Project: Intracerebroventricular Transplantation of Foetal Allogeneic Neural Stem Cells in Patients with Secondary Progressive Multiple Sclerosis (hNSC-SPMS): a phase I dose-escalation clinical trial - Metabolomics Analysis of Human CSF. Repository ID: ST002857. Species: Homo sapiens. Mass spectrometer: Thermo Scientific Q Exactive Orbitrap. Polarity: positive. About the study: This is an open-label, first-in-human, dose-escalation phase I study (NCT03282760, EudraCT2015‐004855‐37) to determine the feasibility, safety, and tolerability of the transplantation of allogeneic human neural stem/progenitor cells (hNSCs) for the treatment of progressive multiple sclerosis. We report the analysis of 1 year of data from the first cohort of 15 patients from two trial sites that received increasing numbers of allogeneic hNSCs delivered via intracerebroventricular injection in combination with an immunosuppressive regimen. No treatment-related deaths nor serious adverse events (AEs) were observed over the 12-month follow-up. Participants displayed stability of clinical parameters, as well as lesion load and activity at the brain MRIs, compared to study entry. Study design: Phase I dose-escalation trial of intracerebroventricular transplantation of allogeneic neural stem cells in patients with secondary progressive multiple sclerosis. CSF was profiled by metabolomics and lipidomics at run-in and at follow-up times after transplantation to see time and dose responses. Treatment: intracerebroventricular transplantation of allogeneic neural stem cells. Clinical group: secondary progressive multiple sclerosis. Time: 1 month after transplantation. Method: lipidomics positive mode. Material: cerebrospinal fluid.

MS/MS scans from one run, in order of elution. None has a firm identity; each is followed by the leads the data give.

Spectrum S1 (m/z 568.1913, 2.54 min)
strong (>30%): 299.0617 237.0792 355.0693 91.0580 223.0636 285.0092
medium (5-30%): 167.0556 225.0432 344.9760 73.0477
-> Reads as siloxane background ion. (p = 0.95)

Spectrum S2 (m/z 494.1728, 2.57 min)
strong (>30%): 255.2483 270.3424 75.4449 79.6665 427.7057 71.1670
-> Reads as siloxane background ion. This scan alone may not settle the call. (p = 0.93)

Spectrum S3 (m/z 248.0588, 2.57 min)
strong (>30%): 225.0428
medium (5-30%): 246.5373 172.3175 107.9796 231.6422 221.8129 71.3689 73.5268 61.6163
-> Reads as siloxane background ion. This scan alone may not settle the call. (p = 0.93)

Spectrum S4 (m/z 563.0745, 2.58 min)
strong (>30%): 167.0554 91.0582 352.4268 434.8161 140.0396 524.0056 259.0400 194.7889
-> Reads as siloxane background ion. This scan alone may not settle the call. (p = 0.93)

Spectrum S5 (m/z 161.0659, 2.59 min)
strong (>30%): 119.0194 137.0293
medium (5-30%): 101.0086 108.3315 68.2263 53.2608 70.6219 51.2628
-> Reads as magnesium adduct ion (MgC5H13O4+). (p = 0.81)

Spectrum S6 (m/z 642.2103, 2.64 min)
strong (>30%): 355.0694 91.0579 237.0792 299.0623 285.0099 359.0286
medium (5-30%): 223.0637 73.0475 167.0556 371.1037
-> Reads as siloxane background ion. (p = 0.95)

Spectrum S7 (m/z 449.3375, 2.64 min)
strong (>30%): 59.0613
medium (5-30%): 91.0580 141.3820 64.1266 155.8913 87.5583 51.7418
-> Best ion formula, uncertain: C26H45N2O4+. This scan alone may not settle the call. (p = 0.74)

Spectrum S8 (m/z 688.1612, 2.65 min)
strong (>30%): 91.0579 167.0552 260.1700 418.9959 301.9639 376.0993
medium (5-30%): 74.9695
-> Reads as siloxane background ion. This scan alone may not settle the call. (p = 0.93)

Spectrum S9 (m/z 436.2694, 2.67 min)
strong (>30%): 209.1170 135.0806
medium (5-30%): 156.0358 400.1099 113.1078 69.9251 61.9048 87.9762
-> Composition C24H38NO6+; not identified further. This scan alone may not settle the call.

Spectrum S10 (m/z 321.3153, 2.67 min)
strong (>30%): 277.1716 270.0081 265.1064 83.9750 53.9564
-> Best ion formula, uncertain: C22H41O+. This scan alone may not settle the call. Much of the strong signal is not assigned to this ion.

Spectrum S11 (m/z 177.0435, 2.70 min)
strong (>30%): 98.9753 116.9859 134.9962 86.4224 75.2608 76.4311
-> Reads as calcium adduct ion (CaC5H13O4+). (p = 0.96)

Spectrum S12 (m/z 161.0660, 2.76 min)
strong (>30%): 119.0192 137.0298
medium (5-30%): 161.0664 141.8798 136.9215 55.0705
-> Reads as magnesium adduct ion (MgC5H13O4+). This scan alone may not settle the call. (p = 0.79)

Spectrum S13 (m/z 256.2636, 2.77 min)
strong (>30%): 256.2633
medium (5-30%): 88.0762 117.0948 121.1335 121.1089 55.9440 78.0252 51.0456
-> Composition C16H34NO+; not identified further.

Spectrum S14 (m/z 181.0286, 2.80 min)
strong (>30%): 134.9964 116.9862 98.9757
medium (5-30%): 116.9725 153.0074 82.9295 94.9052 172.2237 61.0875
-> Reads as inorganic or metal-containing ion. (p = 0.80)

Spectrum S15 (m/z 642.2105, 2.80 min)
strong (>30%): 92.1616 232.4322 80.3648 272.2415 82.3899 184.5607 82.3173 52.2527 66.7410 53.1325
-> Reads as siloxane background ion. This scan alone may not settle the call. (p = 0.93)
